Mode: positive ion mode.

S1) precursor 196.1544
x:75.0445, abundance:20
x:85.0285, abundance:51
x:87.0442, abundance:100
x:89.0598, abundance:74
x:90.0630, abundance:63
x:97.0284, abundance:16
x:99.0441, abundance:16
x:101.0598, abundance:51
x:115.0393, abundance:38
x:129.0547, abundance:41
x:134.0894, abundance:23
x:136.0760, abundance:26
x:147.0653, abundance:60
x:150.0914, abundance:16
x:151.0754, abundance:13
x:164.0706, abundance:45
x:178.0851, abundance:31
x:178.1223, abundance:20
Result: Tentative composition C8H22NO4+. Retention time: 68 s.

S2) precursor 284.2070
x:89.0598, abundance:71, annotation:C4H9O2+
x:90.0632, abundance:8
x:103.0391, abundance:4, annotation:C4H7O3+
x:127.0393, abundance:6, annotation:C6H7O3+
x:133.0860, abundance:55, annotation:C6H13O3+
x:134.0890, abundance:5
x:151.0965, abundance:5, annotation:C6H15O4+
x:164.9205, abundance:15
x:177.1122, abundance:8
x:199.0609, abundance:4
x:220.0966, abundance:4
x:239.1493, abundance:100, annotation:C10H23O6+ (loss of C2H7N)
x:266.1023, abundance:7
x:267.1017, abundance:5
x:267.1335, abundance:7
Result: Likely formula C12H26O6 ([M+NH4]+, ion C12H30NO6+). Retention time: 44 s.
Possible structures for C12H26O6 [M+NH4]+ (probability): 3,6,9,12,15-Pentaoxaheptadecan-1-ol, CCOCCOCCOCCOCCOCCO, p=0.16; none of these, p=0.84

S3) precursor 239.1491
x:89.0599, abundance:100, annotation:C4H9O2+ from *CCOCCO
x:133.0861, abundance:47, annotation:C6H13O3+ from *CCOCCOCCO
x:221.0948, abundance:4
x:221.1325, abundance:4
Result: [M+H]+ of C10H22O6, probably pentaethylene glycol, OCCOCCOCCOCCOCCO. Likely class: Organooxygen compounds. Retention time: 48 s.
Possible structures for C10H22O6 [M+H]+ (probability): pentaethylene glycol, OCCOCCOCCOCCOCCO, p=0.83; none of these, p=0.17

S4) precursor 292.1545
x:128.0710, abundance:1, annotation:C6H10NO2+
x:130.0866, abundance:1, annotation:C6H12NO2+
x:140.0705, abundance:1, annotation:C7H10NO2+
x:194.9665, abundance:1
x:200.1067, abundance:1, annotation:C13H14NO+ (loss of C3H8O3)
x:211.1080, abundance:1
x:218.1185, abundance:1, annotation:C13H16NO2+ (loss of C3H6O2)
x:229.1183, abundance:1
x:232.0972, abundance:1, annotation:C13H14NO3+ (loss of C3H8O)
x:232.1331, abundance:1, annotation:C14H18NO2+ (loss of C2H4O2)
x:246.1131, abundance:1, annotation:C14H16NO3+ (loss of C2H6O)
x:246.1498, abundance:1, annotation:C15H20NO2+ (loss of CH2O2)
x:260.1309, abundance:1
x:274.1086, abundance:2
x:274.1447, abundance:2, annotation:C16H20NO3+ (loss of H2O)
x:275.1025, abundance:2
x:275.1377, abundance:1
x:292.1553, abundance:100, annotation:C16H22NO4+ precursor
Result: Likely formula C16H21NO4 ([M+H]+, ion C16H22NO4+). Retention time: 48 s.

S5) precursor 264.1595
x:83.0495, abundance:2, annotation:C5H7O+
x:85.0285, abundance:3, annotation:C4H5O2+
x:104.0707, abundance:4, annotation:C4H10NO2+
x:111.0442, abundance:4, annotation:C6H7O2+
x:126.0552, abundance:2, annotation:C6H8NO2+
x:128.0707, abundance:3, annotation:C6H10NO2+
x:129.0550, abundance:2, annotation:C6H9O3+
x:140.0709, abundance:2, annotation:C7H10NO2+
x:196.0970, abundance:2, annotation:C10H14NO3+ (loss of C5H8)
x:204.1016, abundance:2, annotation:C12H14NO2+ (loss of C3H8O)
x:214.1073, abundance:3
x:218.1178, abundance:3, annotation:C13H16NO2+ (loss of C2H6O)
x:232.0968, abundance:2
x:232.1172, abundance:7
x:246.1114, abundance:5
x:246.1520, abundance:2
x:247.1089, abundance:2
x:264.1598, abundance:100, annotation:C15H22NO3+ precursor
Result: Tentative composition C15H22NO3+. Retention time: 68 s.

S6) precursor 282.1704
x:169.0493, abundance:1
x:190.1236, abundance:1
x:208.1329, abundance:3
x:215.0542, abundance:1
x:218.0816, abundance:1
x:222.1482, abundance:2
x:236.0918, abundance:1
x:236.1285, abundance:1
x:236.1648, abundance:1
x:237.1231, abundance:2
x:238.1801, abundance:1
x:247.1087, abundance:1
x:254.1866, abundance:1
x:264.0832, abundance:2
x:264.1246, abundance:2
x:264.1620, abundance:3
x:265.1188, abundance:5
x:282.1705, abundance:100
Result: Tentative composition C15H24NO4+. Retention time: 45 s.

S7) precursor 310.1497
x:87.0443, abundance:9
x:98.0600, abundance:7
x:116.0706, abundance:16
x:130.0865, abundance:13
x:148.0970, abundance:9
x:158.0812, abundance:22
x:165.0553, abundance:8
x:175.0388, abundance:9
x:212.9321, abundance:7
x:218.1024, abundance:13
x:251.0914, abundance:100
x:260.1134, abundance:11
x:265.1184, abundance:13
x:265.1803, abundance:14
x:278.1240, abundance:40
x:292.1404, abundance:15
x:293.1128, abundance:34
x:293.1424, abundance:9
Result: Ion formula C12H24NO8+; adduct and structure open. This scan alone may not settle the call. Retention time: 50 s.

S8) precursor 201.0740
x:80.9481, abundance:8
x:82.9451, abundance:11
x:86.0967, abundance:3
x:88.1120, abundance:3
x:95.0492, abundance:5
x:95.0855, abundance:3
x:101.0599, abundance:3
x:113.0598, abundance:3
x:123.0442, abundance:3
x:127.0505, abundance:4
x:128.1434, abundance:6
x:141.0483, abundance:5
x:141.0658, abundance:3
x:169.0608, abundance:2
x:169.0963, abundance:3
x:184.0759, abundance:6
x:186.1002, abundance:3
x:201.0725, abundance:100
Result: Low-mass fragments fit 169.0608 C7H9N2O3+, 141.0658 C6H9N2O2+, 127.0505 C5H7N2O2+, 123.0442 C7H7O2+, 113.0598 C6H9O2+, 101.0599 C5H9O2+, 95.0855 C7H11+, 95.0492 C6H7O+. Retention time: 41 s.

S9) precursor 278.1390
x:95.0494, abundance:1, annotation:C6H7O+
x:110.0601, abundance:1, annotation:C6H8NO+
x:126.0548, abundance:1, annotation:C6H8NO2+
x:139.0752, abundance:1, annotation:C8H11O2+
x:158.0813, abundance:2, annotation:C7H12NO3+
x:169.0859, abundance:3, annotation:C9H13O3+
x:216.1018, abundance:1, annotation:C13H14NO2+ (loss of C2H6O2)
x:218.0823, abundance:1, annotation:C12H12NO3+ (loss of C3H8O)
x:218.1191, abundance:2
x:228.1229, abundance:2, annotation:C11H18NO4+ (loss of C4H2)
x:232.0971, abundance:1, annotation:C13H14NO3+ (loss of C2H6O)
x:232.1339, abundance:1, annotation:C14H18NO2+ (loss of CH2O2)
x:234.1489, abundance:1, annotation:C14H20NO2+ (loss of CO2)
x:246.1129, abundance:1, annotation:C14H16NO3+ (loss of CH4O)
x:246.1346, abundance:6
x:260.1281, abundance:4, annotation:C15H18NO3+ (loss of H2O)
x:261.1251, abundance:2
x:278.1398, abundance:100, annotation:C15H20NO4+ precursor
Result: Tentative composition C15H20NO4+. Retention time: 59 s.

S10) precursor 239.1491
x:89.0598, abundance:100, annotation:C4H9O2+ from *CCOCCO
x:133.0860, abundance:44, annotation:C6H13O3+ from *CCOCCOCCO
x:177.1132, abundance:4, annotation:C8H17O4+ from *CCOCCOCCOCCO
Result: [M+H]+ of C10H22O6, probably pentaethylene glycol, OCCOCCOCCOCCOCCO. Retention time: 56 s.
Possible structures for C10H22O6 [M+H]+ (probability): pentaethylene glycol, OCCOCCOCCOCCOCCO, p=0.84; none of these, p=0.16

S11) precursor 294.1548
x:84.0809, abundance:13, annotation:C5H10N+
x:111.0441, abundance:18, annotation:C6H7O2+
x:134.0600, abundance:18, annotation:C8H8NO+
x:139.0390, abundance:13, annotation:C7H7O3+
x:152.0709, abundance:12, annotation:C8H10NO2+
x:161.0963, abundance:28, annotation:C11H13O+
x:165.0547, abundance:14, annotation:C9H9O3+
x:184.0976, abundance:21, annotation:C9H14NO3+
x:203.1068, abundance:25
x:212.0910, abundance:16, annotation:C10H14NO4+ (loss of C2H10O3)
x:221.1172, abundance:68
x:226.1070, abundance:15, annotation:C11H16NO4+ (loss of CH8O3)
x:244.1178, abundance:42, annotation:C11H18NO5+ (loss of CH6O2)
x:249.1240, abundance:14
x:262.1290, abundance:100, annotation:C11H20NO6+ (loss of CH4O)
x:276.0840, abundance:16
x:276.1241, abundance:14
x:277.1189, abundance:31
Result: Likely formula C12H23NO7 ([M+H]+, ion C12H24NO7+). Retention time: 64 s.

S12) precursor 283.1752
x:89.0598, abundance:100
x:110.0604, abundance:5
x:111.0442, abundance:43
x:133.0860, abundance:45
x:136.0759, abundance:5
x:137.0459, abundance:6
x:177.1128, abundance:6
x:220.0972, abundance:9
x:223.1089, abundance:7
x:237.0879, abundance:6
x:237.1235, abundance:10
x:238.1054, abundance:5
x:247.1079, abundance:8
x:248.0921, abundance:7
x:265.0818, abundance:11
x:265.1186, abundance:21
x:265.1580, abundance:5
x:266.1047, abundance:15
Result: Low-mass fragments fit 137.0459 C5H5N4O+, 133.0860 C6H13O3+, 110.0604 C6H8NO+, 89.0598 C4H9O2+. Possible markers: 133.0860 (polyethylene glycol unit), 89.0598 (polyethylene glycol unit). Tentative formulas, best first: C12H27O7+ 0.50. Retention time: 65 s.

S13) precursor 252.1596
x:83.0493, abundance:2, annotation:C5H7O+
x:99.0440, abundance:2, annotation:C5H7O2+
x:111.0442, abundance:2, annotation:C6H7O2+
x:127.0390, abundance:2, annotation:C6H7O3+
x:139.0392, abundance:3, annotation:C7H7O3+
x:157.0495, abundance:2
x:178.0861, abundance:2, annotation:C10H12NO2+ (loss of C4H10O)
x:192.1011, abundance:2, annotation:C11H14NO2+ (loss of C3H8O)
x:199.0596, abundance:3
x:206.1167, abundance:3
x:207.1133, abundance:2
x:217.0710, abundance:2
x:220.0958, abundance:3
x:234.0755, abundance:3
x:234.1116, abundance:7
x:234.1497, abundance:2, annotation:C14H20NO2+ (loss of H2O)
x:235.1084, abundance:2
x:252.1598, abundance:100, annotation:C14H22NO3+ precursor
Result: Tentative composition C14H22NO3+. This scan alone may not settle the call. Retention time: 65 s.

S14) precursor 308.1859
x:88.0759, abundance:1, annotation:C4H10NO+
x:99.0443, abundance:1, annotation:C5H7O2+
x:111.0441, abundance:1, annotation:C6H7O2+
x:126.0552, abundance:2, annotation:C6H8NO2+
x:135.0445, abundance:3, annotation:C8H7O2+
x:172.1333, abundance:4, annotation:C9H18NO2+
x:176.0916, abundance:1, annotation:C7H14NO4+
x:181.0492, abundance:1, annotation:C9H9O4+
x:188.1287, abundance:1, annotation:C9H18NO3+
x:245.1137, abundance:2
x:258.0982, abundance:1
x:258.1326, abundance:1
x:272.1128, abundance:1
x:276.1443, abundance:3
x:290.1030, abundance:1
x:291.0983, abundance:2
x:291.1340, abundance:4
x:308.1859, abundance:100, annotation:C17H26NO4+ precursor
Result: Tentative composition C17H26NO4+. Retention time: 49 s.

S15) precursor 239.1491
x:89.0599, abundance:100, annotation:C4H9O2+ from *CCOCCO
x:133.0861, abundance:44, annotation:C6H13O3+ from *CCOCCOCCO
x:151.0968, abundance:4, annotation:C6H15O4+ from *OCCOCCOCCO
x:177.1130, abundance:4, annotation:C8H17O4+ from *CCOCCOCCOCCO
Result: [M+H]+ of C10H22O6, probably pentaethylene glycol, OCCOCCOCCOCCOCCO. Retention time: 61 s.
Possible structures for C10H22O6 [M+H]+ (probability): pentaethylene glycol, OCCOCCOCCOCCOCCO, p=0.90; none of these, p=0.10

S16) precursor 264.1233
x:83.0493, abundance:3, annotation:C5H7O+
x:85.0287, abundance:3, annotation:C4H5O2+
x:98.0601, abundance:3, annotation:C5H8NO+
x:104.0706, abundance:5, annotation:C4H10NO2+
x:111.0442, abundance:6, annotation:C6H7O2+
x:126.0553, abundance:3, annotation:C6H8NO2+
x:128.0706, abundance:4, annotation:C6H10NO2+
x:129.0548, abundance:3, annotation:C6H9O3+
x:140.0709, abundance:3, annotation:C7H10NO2+
x:196.0972, abundance:3, annotation:C10H14NO3+ (loss of C4H4O)
x:197.0808, abundance:3, annotation:C10H13O4+ (loss of C4H5N)
x:204.1008, abundance:3
x:214.1074, abundance:4, annotation:C10H16NO4+ (loss of C4H2)
x:218.1177, abundance:2, annotation:C13H16NO2+ (loss of CH2O2)
x:232.1180, abundance:7
x:246.1108, abundance:6
x:246.1505, abundance:3
x:264.1239, abundance:100, annotation:C14H18NO4+ precursor
Result: Ion formula C14H18NO4+; adduct and structure open. Retention time: 68 s.

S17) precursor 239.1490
x:89.0599, abundance:100, annotation:C4H9O2+ from *CCOCCO
x:133.0860, abundance:44, annotation:C6H13O3+ from *CCOCCOCCO
x:151.0968, abundance:4, annotation:C6H15O4+ from *OCCOCCOCCO
x:221.0939, abundance:5
Result: [M+H]+ of C10H22O6, probably pentaethylene glycol, OCCOCCOCCOCCOCCO. Likely class: Organooxygen compounds. Retention time: 67 s.
Possible structures for C10H22O6 [M+H]+ (probability): pentaethylene glycol, OCCOCCOCCOCCOCCO, p=0.84; none of these, p=0.16

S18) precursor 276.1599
x:83.0494, abundance:1, annotation:C5H7O+
x:111.0442, abundance:1, annotation:C6H7O2+
x:138.0544, abundance:1, annotation:C7H8NO2+
x:176.1434, abundance:1, annotation:C12H18N+
x:188.1065, abundance:1, annotation:C12H14NO+ (loss of C4H8O2)
x:202.1230, abundance:1, annotation:C13H16NO+ (loss of C3H6O2)
x:216.1025, abundance:1, annotation:C13H14NO2+ (loss of C3H8O)
x:216.1394, abundance:1, annotation:C14H18NO+ (loss of C2H4O2)
x:217.0980, abundance:1
x:223.0966, abundance:1
x:230.1180, abundance:1, annotation:C14H16NO2+ (loss of C2H6O)
x:230.1536, abundance:1, annotation:C15H20NO+ (loss of CH2O2)
x:232.1100, abundance:1, annotation:C14H16O3+•
x:232.1326, abundance:1, annotation:C14H18NO2+ (loss of C2H4O)
x:244.0981, abundance:1
x:258.1139, abundance:2
x:258.1503, abundance:4
x:276.1602, abundance:100, annotation:C16H22NO3+ precursor
Result: Ion formula C16H22NO3+; adduct and structure open. Retention time: 47 s.
Possible structures for C16H21NO3 [M+H]+ (probability): Annotine, CC12CC34C5CCCN3CC=CC4(O)C1CC5OC2=O, p=0.26; Annotinine, CC1CC23C4CCCN2CC2OC2C13C1CC4OC1=O, p=0.16; CCCC12C3CCCN1C=CC(=O)C2C1CC3OC1=O, p=0.05; O=C1CC2=C(CCCN3CCC4=CCC(O)CC423)CO1, p=0.04; none of these, p=0.49

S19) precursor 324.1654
x:84.0445, abundance:8, annotation:C4H6NO+
x:87.0443, abundance:16, annotation:C4H7O2+
x:94.0652, abundance:9, annotation:C6H8N+
x:98.0600, abundance:14, annotation:C5H8NO+
x:111.0446, abundance:8, annotation:C6H7O2+
x:116.0706, abundance:17, annotation:C5H10NO2+
x:127.0390, abundance:8, annotation:C6H7O3+
x:130.0865, abundance:55, annotation:C6H12NO2+
x:158.0816, abundance:9, annotation:C7H12NO3+
x:260.1130, abundance:9, annotation:C11H18NO6+ (loss of C2H8O2)
x:274.1285, abundance:12, annotation:C12H20NO6+ (loss of CH6O2)
x:279.1335, abundance:15
x:292.1395, abundance:100, annotation:C12H22NO7+ (loss of CH4O)
x:306.0992, abundance:21
x:306.1387, abundance:14
x:306.1711, abundance:11
x:307.0927, abundance:14
x:307.1288, abundance:35
Result: Likely formula C13H25NO8 ([M+H]+, ion C13H26NO8+). This scan alone may not settle the call. Retention time: 69 s.

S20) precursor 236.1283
x:97.0280, abundance:2, annotation:C5H5O2+
x:111.0444, abundance:4, annotation:C6H7O2+
x:129.0537, abundance:2
x:141.0540, abundance:2, annotation:C7H9O3+ (loss of C6H9N)
x:146.0805, abundance:2, annotation:C6H12NO3+ (loss of C7H6)
x:162.0907, abundance:2, annotation:C10H12NO+ (loss of C3H6O2)
x:176.0896, abundance:2
x:176.1062, abundance:3, annotation:C11H14NO+ (loss of C2H4O2)
x:186.0751, abundance:2
x:190.0854, abundance:2
x:190.1216, abundance:2
x:192.1007, abundance:1
x:201.0740, abundance:2
x:204.0874, abundance:2
x:218.0806, abundance:3
x:218.1178, abundance:6, annotation:C13H16NO2+ (loss of H2O)
x:218.1530, abundance:2
x:236.1270, abundance:100, annotation:C13H18NO3+ precursor
Result: Ion formula C13H18NO3+; adduct and structure open. This scan alone may not settle the call. Retention time: 67 s.

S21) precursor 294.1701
x:83.0494, abundance:2, annotation:C5H7O+
x:111.0443, abundance:3, annotation:C6H7O2+
x:128.0709, abundance:2, annotation:C6H10NO2+
x:129.0547, abundance:2, annotation:C6H9O3+
x:134.0602, abundance:2, annotation:C8H8NO+
x:134.0811, abundance:2, annotation:C5H12NO3+
x:138.0550, abundance:2, annotation:C7H8NO2+
x:144.0657, abundance:2, annotation:C6H10NO3+
x:161.0956, abundance:3, annotation:C11H13O+
x:184.0971, abundance:4, annotation:C9H14NO3+
x:203.1062, abundance:3, annotation:C13H15O2+ (loss of C3H9NO2)
x:212.0923, abundance:2, annotation:C10H14NO4+ (loss of C6H10)
x:221.1174, abundance:10, annotation:C13H17O3+ (loss of C3H7NO)
x:244.1178, abundance:6
x:262.1286, abundance:19
x:276.1233, abundance:2
x:277.1184, abundance:4
x:294.1705, abundance:100, annotation:C16H24NO4+ precursor
Result: Ion formula C16H24NO4+; adduct and structure open. Retention time: 61 s.

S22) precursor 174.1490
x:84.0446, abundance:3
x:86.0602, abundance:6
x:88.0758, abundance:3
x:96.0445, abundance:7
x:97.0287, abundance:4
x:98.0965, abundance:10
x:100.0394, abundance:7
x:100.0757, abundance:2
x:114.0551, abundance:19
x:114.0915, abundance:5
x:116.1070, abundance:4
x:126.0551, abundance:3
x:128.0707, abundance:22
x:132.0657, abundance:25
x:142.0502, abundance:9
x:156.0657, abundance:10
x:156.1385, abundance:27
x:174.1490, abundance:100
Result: Likely formula C9H19NO2 ([M+H]+, ion C9H20NO2+). Retention time: 49 s.

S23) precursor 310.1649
x:98.0601, abundance:3, annotation:C5H8NO+
x:103.0391, abundance:7, annotation:C4H7O3+
x:111.0441, abundance:2, annotation:C6H7O2+
x:116.0708, abundance:4, annotation:C5H10NO2+
x:127.0389, abundance:3, annotation:C6H7O3+
x:130.0862, abundance:5, annotation:C6H12NO2+
x:144.0655, abundance:6, annotation:C6H10NO3+
x:148.0969, abundance:11, annotation:C6H14NO3+
x:158.0814, abundance:29, annotation:C7H12NO3+
x:218.1022, abundance:16, annotation:C9H16NO5+ (loss of C7H8)
x:251.0915, abundance:35, annotation:C13H15O5+ (loss of C3H9N)
x:264.1255, abundance:2
x:265.1189, abundance:4
x:275.1031, abundance:2
x:278.1238, abundance:5
x:292.1256, abundance:3
x:293.1125, abundance:10
x:310.1651, abundance:100, annotation:C16H24NO5+ precursor
Result: Tentatively Sinapine, COc1cc(C=CC(=O)OCC[N+](C)(C)C)cc(OC)c1O or a related isomer (C16H24NO5, [M]+). Retention time: 60 s.
Possible structures for C16H24NO5 [M]+ (probability): Sinapine, COc1cc(C=CC(=O)OCC[N+](C)(C)C)cc(OC)c1O, p=0.11; none of these, p=0.89

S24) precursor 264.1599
x:176.1068, abundance:1, annotation:C11H14NO+ (loss of C4H8O2)
x:190.0867, abundance:1, annotation:C11H12NO2+ (loss of C4H10O)
x:190.1223, abundance:2, annotation:C12H16NO+ (loss of C3H6O2)
x:196.0973, abundance:1, annotation:C10H14NO3+ (loss of C5H8)
x:202.1228, abundance:1, annotation:C13H16NO+ (loss of C2H6O2)
x:204.1021, abundance:2, annotation:C12H14NO2+ (loss of C3H8O)
x:204.1380, abundance:1, annotation:C13H18NO+ (loss of C2H4O2)
x:214.1065, abundance:1
x:218.1178, abundance:2, annotation:C13H16NO2+ (loss of C2H6O)
x:218.1540, abundance:1, annotation:C14H20NO+ (loss of CH2O2)
x:220.1322, abundance:2
x:232.0968, abundance:2
x:232.1168, abundance:2
x:232.1345, abundance:1
x:246.1126, abundance:5
x:246.1494, abundance:4, annotation:C15H20NO2+ (loss of H2O)
x:247.1087, abundance:1
x:264.1597, abundance:100, annotation:C15H22NO3+ precursor
Result: Ion formula C15H22NO3+; adduct and structure open. Retention time: 42 s.

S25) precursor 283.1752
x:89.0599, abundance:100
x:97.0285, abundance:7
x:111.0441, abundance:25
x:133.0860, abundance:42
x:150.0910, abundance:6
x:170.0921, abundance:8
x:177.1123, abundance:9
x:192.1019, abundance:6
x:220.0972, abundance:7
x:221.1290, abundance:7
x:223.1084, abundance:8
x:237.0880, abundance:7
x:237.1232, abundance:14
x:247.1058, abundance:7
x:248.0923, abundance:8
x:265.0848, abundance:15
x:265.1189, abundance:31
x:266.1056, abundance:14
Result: Low-mass fragments fit 170.0921 C7H12N3O2+, 150.0910 C9H12NO+, 133.0860 C6H13O3+, 89.0599 C4H9O2+. Possible markers: 133.0860 (polyethylene glycol unit), 89.0599 (polyethylene glycol unit). Retention time: 59 s.

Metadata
Source given for the study: Ocean Environmental Samples
Instrument: Q Exactive
Method: Q Exactive LC-MS
Data set: 220420 PlumesBlooms EnvMetabOrbi
